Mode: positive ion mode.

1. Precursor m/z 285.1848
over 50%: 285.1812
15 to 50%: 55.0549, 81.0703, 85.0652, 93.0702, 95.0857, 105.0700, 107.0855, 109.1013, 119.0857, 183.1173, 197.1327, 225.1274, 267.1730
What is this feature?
Low-mass fragments fit 119.0857 C9H11+, 109.1013 C8H13+, 107.0855 C8H11+, 105.0700 C8H9+, 95.0857 C7H11+, 93.0702 C7H9+, 85.0652 C5H9O+, 81.0703 C6H9+, 55.0549 C4H7+. Formula: undetermined. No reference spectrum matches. RT 5.8 min.

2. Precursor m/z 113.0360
over 50%: 113.0347 [C4H5N2O2+ (precursor)]
15 to 50%: 69.0341, 70.0293 [C3H4NO+ loss of HNCO], 96.0083 [C4H2NO2+ loss of NH3]
up to 4%: 67.0548, 68.0500, 86.0604, 90.0011, 95.0244 [C4H3N2O+ loss of H2O], 95.0606
Identity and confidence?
Tentatively Uracil, O=c1cc[nH]c(=O)[nH]1 (C4H4N2O2, [M+H]+). Estimated probability 0.52. RT 5.8 min.
Ranked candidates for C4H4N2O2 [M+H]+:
Uracil, O=c1cc[nH]c(=O)[nH]1 (0.52)
not listed (0.48)

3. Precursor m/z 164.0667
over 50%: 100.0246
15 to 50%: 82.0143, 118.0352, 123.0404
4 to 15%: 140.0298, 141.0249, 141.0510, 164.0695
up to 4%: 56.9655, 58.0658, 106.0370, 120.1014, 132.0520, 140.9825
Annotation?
Probably not a sample metabolite as such: magnesium adduct ion, MgC6H10N3O+. Estimated probability 0.56. RT 5.8 min.

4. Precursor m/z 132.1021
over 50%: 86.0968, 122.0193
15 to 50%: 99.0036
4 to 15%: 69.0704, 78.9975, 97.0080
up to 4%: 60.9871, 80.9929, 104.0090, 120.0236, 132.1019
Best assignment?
Likely formula C6H13NO2 ([M+H]+, ion C6H14NO2+). Much of the strong signal is not assigned to this ion. RT 5.8 min.

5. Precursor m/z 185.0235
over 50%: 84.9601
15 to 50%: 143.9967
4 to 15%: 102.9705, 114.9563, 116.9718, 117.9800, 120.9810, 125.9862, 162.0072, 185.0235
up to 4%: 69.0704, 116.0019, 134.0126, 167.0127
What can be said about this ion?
Probably not a sample metabolite as such: calcium adduct ion, CaC5H9N2O3+. Estimated probability 0.93. RT 5.8 min.

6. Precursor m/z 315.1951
over 50%: 315.1946 [C20H27O3+ (precursor)]
15 to 50%: 269.1894 [C19H25O+ loss of CH2O2]
4 to 15%: 93.0702 [C7H9+], 95.0858 [C7H11+], 105.0701 [C8H9+], 147.0803 [C10H11O+], 149.0959 [C10H13O+], 161.0960 [C11H13O+], 171.0802 [C12H11O+], 175.1114 [C12H15O+], 187.1116 [C13H15O+], 213.1270 [C15H17O+], 227.1428 [C16H19O+ loss of C4H8O2], 297.1844 [C20H25O2+ loss of H2O]
What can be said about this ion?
Tentatively CC(C)c1ccc2c(c1)C(=O)CC1C(C)(C(=O)O)CCCC21C or a related isomer (C20H26O3, [M+H]+). Estimated probability 0.66. RT 5.9 min.
Ranked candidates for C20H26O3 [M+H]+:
CC(C)c1ccc2c(c1)C(=O)CC1C(C)(C(=O)O)CCCC21C (0.48)
CC(C)c1cc2c(cc1O)C1(C)CCCC3(C)C(=O)OC(C2)C31 (0.06)
CC(C)c1cc2c(cc1O)C13CCCC(C)(COC1=O)C3CC2 (0.04)
not listed (0.42)

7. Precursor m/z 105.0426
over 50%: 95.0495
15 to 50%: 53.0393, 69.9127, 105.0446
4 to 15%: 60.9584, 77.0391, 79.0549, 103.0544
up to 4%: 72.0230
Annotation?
Formula: undetermined. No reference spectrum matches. RT 6.0 min.

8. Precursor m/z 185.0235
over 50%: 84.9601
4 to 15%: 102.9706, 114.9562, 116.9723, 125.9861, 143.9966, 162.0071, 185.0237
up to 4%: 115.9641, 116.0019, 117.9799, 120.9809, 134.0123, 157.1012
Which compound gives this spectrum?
Probably not a sample metabolite as such: calcium adduct ion, CaC5H9N2O3+. Estimated probability 0.93. RT 6.0 min.

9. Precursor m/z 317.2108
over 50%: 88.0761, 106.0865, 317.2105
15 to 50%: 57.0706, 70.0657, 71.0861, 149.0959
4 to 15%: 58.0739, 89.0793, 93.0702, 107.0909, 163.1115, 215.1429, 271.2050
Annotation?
Mass differences fit CH2O2 to 271.2050. Low-mass fragments fit 149.0959 C10H13O+, 106.0865 C4H12NO2+, 93.0702 C7H9+, 88.0761 C4H10NO+, 71.0861 C5H11+, 70.0657 C4H8N+, 57.0706 C4H9+. Commonly read as 70.0657 (proline immonium), though other structures fit. Formula: undetermined. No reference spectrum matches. RT 6.0 min.

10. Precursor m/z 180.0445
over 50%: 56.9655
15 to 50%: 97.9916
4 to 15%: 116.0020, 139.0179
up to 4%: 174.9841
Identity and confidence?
Probably not a sample metabolite as such: calcium adduct ion, CaC6H10N3O+. Estimated probability 0.59. RT 6.1 min.

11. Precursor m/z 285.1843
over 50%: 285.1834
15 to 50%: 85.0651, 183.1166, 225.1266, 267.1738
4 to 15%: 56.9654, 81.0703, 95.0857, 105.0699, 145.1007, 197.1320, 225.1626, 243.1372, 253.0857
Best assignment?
Mass differences fit H2O to 267.1738, C3H6 to 243.1372, C2H4O2 to 225.1626. Low-mass fragments fit 145.1007 C11H13+, 105.0699 C8H9+, 95.0857 C7H11+, 85.0651 C5H9O+, 81.0703 C6H9+. Formula: undetermined. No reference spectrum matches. RT 6.2 min.

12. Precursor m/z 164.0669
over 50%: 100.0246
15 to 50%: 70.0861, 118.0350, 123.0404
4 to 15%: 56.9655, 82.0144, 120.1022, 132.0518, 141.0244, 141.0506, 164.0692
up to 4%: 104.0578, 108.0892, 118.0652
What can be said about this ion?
Probably not a sample metabolite as such: magnesium adduct ion, MgC6H10N3O+. Estimated probability 0.56. RT 6.3 min.

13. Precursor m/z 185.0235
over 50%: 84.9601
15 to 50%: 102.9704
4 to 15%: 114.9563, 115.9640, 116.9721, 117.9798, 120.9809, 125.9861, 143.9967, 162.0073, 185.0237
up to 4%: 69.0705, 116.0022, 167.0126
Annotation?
Probably not a sample metabolite as such: calcium adduct ion, CaC5H9N2O3+. Estimated probability 0.93. RT 6.4 min.

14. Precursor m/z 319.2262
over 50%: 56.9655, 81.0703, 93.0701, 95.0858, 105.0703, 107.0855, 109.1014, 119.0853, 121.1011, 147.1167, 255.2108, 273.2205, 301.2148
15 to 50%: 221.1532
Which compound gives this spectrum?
Mass differences fit CH2O2 to 273.2205, CH2O2 + H2O to 255.2108. Low-mass fragments fit 147.1167 C11H15+, 121.1011 C9H13+, 119.0853 C9H11+, 109.1014 C8H13+, 107.0855 C8H11+, 105.0703 C8H9+, 95.0858 C7H11+, 93.0701 C7H9+, 81.0703 C6H9+. Formula: undetermined. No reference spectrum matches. RT 6.4 min.

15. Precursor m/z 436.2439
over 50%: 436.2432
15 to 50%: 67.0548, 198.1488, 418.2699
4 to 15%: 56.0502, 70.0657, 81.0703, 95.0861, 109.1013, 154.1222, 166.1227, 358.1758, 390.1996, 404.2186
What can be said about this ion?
Mass differences fit CH4O to 404.2186. Low-mass fragments fit 166.1227 C10H16NO+, 109.1013 C8H13+, 95.0861 C7H11+, 81.0703 C6H9+, 70.0657 C4H8N+, 67.0548 C5H7+, 56.0502 C3H6N+. Commonly read as 70.0657 (proline immonium), though other structures fit. Formula: undetermined. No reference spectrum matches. RT 6.4 min.

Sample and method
Mass spectrometer: Q Exactive Plus
Study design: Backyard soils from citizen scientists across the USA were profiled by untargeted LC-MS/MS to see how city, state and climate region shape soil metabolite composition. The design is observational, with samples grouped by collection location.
Sample metadata: extract: methanol/dichloromethane/ethyl acetate/acetonitrile 1:1:1:1; method: C18 reverse phase, positive mode, Q Exactive Plus; material: backyard soil; setting: city: Ladera Ranch; state: CA
Project: Universtiy of Oklahoma USA soils 2019
